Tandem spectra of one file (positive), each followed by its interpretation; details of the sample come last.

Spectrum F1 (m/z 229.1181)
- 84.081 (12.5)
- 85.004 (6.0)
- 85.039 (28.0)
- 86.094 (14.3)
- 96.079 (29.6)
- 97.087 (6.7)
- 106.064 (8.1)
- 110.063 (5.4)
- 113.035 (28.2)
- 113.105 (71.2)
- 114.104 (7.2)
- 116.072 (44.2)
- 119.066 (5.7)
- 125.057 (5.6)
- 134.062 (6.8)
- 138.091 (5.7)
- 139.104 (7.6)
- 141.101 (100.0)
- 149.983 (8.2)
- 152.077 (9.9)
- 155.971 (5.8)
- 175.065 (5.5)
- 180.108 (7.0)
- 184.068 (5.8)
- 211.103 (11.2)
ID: C10H17N2O4+; most likely C10H16N2O4 as [M+H]+. No structure assigned. Estimated probability 0.78. It comes off at 81 s.
Assigned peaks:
  141.101: C7H13N2O+ loss of C3H4O3
  138.091: C8H12NO+ loss of C2H5NO3
  113.105: C6H13N2+
  113.035: C4H5N2O2+
  106.064: C7H8N+
  85.039: C3H5N2O+
  85.004: C2HN2O2+
  84.081: C5H10N+

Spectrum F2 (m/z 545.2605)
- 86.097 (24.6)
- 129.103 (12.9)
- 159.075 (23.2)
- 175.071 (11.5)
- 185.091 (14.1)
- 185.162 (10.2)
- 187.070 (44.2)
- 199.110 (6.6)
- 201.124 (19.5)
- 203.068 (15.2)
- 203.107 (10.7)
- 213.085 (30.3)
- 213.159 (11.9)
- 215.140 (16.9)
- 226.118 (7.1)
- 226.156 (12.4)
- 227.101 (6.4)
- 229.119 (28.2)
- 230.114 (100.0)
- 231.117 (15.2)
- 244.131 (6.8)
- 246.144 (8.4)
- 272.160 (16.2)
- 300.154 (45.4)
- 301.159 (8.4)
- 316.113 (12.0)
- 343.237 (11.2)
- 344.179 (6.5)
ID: Low-mass fragments fit 86.097 C5H12N+. Possible markers: 86.097 (leucine or isoleucine immonium). No confident formula. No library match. It comes off at 81 s.

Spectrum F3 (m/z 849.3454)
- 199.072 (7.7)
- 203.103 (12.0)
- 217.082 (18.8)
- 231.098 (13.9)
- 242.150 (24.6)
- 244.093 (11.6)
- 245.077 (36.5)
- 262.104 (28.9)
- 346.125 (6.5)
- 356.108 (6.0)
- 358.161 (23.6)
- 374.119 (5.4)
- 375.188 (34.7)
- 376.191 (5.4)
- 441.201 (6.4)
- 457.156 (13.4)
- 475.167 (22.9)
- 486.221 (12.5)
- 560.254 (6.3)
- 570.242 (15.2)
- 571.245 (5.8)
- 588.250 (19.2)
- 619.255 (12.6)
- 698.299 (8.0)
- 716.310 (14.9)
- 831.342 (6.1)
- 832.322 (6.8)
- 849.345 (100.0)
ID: Tentative composition C33H53N8O18+. Estimated probability 0.67. It comes off at 84 s.
Assigned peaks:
  849.345: C33H53N8O18+ (precursor)
  832.322: C33H50N7O18+ loss of NH3
  242.150: C11H20N3O3+

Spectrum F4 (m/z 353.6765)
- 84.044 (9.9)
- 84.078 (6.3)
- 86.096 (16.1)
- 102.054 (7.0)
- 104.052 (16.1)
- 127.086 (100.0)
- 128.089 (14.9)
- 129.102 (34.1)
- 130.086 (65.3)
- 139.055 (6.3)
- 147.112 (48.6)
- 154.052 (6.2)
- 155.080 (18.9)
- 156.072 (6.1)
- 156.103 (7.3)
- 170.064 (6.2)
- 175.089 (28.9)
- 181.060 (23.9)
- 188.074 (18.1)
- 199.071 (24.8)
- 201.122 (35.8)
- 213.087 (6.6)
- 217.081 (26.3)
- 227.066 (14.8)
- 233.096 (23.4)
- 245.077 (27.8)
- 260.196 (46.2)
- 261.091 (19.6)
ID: Low-mass fragments fit 102.054 C4H8NO2+, 86.096 C5H12N+, 84.044 C4H6NO+. Possible markers: 86.096 (leucine or isoleucine immonium). No confident formula. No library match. It comes off at 90 s.

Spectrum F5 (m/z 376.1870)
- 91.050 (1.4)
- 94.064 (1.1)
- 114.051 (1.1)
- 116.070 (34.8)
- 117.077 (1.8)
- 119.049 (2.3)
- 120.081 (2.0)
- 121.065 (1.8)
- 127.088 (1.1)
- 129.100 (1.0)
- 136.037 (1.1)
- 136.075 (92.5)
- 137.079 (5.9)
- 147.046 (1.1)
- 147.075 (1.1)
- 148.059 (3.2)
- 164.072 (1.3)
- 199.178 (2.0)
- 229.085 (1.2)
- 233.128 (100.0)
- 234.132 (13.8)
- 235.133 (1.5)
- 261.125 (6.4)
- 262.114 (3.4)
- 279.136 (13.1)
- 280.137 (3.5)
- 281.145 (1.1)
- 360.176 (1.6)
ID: Tentatively Pro-Tyr-Pro, O=C(NC(Cc1ccc(O)cc1)C(=O)N1CCCC1C(=O)O)C1CCCN1 or a related isomer (C19H25N3O5, [M+H]+). Class: Polypeptides. Estimated probability 0.64. It comes off at 89 s.
Chance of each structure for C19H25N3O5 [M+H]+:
  Pro-Tyr-Pro, O=C(NC(Cc1ccc(O)cc1)C(=O)N1CCCC1C(=O)O)C1CCCN1: 64%
  Tyr-Pro-Pro, NC(Cc1ccc(O)cc1)C(=O)N1CCCC1C(=O)N1CCCC1C(=O)O: 8%
  not listed: 28%
Assigned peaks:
  233.128: C13H17N2O2+
  136.075: C8H10NO+
  116.070: C5H10NO2+

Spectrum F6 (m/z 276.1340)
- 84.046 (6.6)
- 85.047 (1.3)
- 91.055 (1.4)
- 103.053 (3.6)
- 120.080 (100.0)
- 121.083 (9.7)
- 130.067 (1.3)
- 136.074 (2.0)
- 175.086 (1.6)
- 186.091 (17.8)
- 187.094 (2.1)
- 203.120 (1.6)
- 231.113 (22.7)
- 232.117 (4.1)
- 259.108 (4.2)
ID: Tentatively Cyclo(S-Phe-S-Gln), NC(=O)CCC1NC(=O)C(Cc2ccccc2)NC1=O or a related isomer (C14H17N3O3, [M+H]+). Class: Carboxylic acids and derivatives. Estimated probability 0.66. It comes off at 82 s.
Chance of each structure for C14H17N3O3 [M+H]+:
  Cyclo(S-Phe-S-Gln), NC(=O)CCC1NC(=O)C(Cc2ccccc2)NC1=O: 66%
  not listed: 34%
Assigned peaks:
  259.108: C14H15N2O3+ loss of NH3
  231.113: C13H15N2O2+ loss of CH3NO
  186.091: C12H12NO+ loss of C2H6N2O2
  120.080: C8H10N+

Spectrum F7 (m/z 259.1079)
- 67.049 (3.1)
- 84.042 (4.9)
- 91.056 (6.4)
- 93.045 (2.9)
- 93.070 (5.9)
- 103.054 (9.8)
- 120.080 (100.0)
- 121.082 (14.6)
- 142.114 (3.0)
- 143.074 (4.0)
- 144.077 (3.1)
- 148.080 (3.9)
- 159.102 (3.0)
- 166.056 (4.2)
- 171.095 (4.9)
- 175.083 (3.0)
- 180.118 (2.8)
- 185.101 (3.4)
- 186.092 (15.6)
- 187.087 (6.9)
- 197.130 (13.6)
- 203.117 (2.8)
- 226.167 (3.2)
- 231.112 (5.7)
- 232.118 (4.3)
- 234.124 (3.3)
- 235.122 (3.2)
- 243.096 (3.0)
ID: Tentative composition C14H15N2O3+. Estimated probability 0.68. It comes off at 84 s.
Assigned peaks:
  231.112: C13H15N2O2+ loss of CO
  187.087: C11H11N2O+ loss of C3H4O2
  186.092: C12H12NO+ loss of C2H3NO2
  120.080: C8H10N+
  103.054: C8H7+
  93.070: C7H9+

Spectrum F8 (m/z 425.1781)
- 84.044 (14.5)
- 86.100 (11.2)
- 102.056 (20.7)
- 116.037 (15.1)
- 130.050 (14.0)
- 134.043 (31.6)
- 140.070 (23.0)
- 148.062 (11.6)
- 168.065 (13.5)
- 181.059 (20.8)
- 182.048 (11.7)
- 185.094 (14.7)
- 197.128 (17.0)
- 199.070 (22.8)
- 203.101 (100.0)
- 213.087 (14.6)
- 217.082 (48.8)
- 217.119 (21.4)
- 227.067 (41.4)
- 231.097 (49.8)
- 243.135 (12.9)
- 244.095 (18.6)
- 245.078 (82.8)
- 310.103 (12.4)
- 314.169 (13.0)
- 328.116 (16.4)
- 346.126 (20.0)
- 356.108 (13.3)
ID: Low-mass fragments fit 102.056 C4H8NO2+, 84.044 C4H6NO+. No confident formula. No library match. It comes off at 83 s.

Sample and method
Source: Staphylococcus aureus
Instrument: impact
Method: positive polarity, MS2
Strain: TCH1516
Medium: CA-MHB
Time: 2.0 h
Data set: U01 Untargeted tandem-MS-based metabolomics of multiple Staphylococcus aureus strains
